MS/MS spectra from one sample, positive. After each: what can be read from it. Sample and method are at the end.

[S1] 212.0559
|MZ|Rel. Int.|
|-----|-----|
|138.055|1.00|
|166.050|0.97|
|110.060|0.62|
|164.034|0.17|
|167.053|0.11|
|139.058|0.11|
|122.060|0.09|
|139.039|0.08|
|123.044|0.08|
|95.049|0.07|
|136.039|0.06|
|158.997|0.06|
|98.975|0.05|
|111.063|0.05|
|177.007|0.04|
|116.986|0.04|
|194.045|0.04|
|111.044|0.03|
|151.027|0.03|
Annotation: [M+H]+ of C9H9NO5, probably DIMBOA, COc1ccc2c(c1)OC(O)C(=O)N2O. Class: Benzoxazines. Confidence 0.78. Eluted at 0.9 min.
Annotated peaks: 95.049 = C6H7O+ | 110.060 = C6H8NO+ | 122.060 = C7H8NO+ (loss of C2H2O4) | 123.044 = C7H7O2+ (loss of C2H3NO3) | 136.039 = C7H6NO2+ (loss of C2H4O3) | 138.055 = C7H8NO2+ (loss of C2H2O3) | 139.039 = C7H7O3+ (loss of C2H3NO2) | 164.034 = C8H6NO3+ (loss of CH4O2) | 166.050 = C8H8NO3+ (loss of CH2O2)
Structure candidates for C9H9NO5 [M+H]+, most likely first: DIMBOA, COc1ccc2c(c1)OC(O)C(=O)N2O 0.78 | none of these 0.22

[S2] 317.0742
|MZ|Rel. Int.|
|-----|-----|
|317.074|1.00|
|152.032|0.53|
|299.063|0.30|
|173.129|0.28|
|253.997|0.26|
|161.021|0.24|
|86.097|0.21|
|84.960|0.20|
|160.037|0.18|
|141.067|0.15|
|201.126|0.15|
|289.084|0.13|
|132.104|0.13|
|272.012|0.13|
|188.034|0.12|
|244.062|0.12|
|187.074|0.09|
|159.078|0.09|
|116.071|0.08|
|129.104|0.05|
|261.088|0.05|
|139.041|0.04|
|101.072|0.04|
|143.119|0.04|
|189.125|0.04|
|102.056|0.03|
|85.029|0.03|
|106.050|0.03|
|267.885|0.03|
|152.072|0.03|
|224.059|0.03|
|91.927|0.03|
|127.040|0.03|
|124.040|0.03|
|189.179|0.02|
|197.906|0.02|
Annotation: Precursor loses H2O to 299.063. Small ions: 116.071 C5H10NO2+, 106.050 C3H8NO3+, 102.056 C4H8NO2+, 101.072 C4H9N2O+, 86.097 C5H12N+, 85.029 C4H5O2+. Often a marker: 86.097 (leucine or isoleucine immonium); isomers are possible. Eluted at 0.9 min.

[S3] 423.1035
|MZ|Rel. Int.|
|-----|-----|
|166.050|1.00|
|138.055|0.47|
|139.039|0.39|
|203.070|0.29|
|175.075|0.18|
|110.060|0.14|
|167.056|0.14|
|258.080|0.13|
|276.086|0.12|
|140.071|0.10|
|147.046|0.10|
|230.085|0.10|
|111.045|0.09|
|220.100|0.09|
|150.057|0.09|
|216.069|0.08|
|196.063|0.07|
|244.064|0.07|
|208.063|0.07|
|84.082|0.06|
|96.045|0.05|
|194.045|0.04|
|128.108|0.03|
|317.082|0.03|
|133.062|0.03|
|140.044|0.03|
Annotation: [2M+H]+ of C9H9NO5; best candidate, uncertain: DIMBOA, COc1ccc2c(c1)OC(O)C(=O)N2O. This ion alone may not settle the call. Confidence 0.68. Eluted at 0.9 min.
Annotated peaks: 84.082 = C5H10N+ | 96.045 = C5H6NO+ | 110.060 = C6H8NO+ | 138.055 = C7H8NO2+ | 139.039 = C7H7O3+ | 140.071 = C7H10NO2+ | 166.050 = C8H8NO3+ | 175.075 = C11H11O2+ | 194.045 = C9H8NO4+ | 203.070 = C12H11O3+ | 258.080 = C17H10N2O+• | 276.086 = C14H14NO5+

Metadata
Sample origin: Zea mays
Acquired on: Q-Exactive
Study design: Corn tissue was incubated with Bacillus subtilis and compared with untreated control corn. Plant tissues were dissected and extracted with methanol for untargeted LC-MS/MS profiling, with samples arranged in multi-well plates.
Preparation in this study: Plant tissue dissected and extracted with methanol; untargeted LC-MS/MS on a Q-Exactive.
Extract: methanol
Material: corn plant tissue
Treatment: untreated control
Dataset: Corn-Bacillus Interaction V
MassIVE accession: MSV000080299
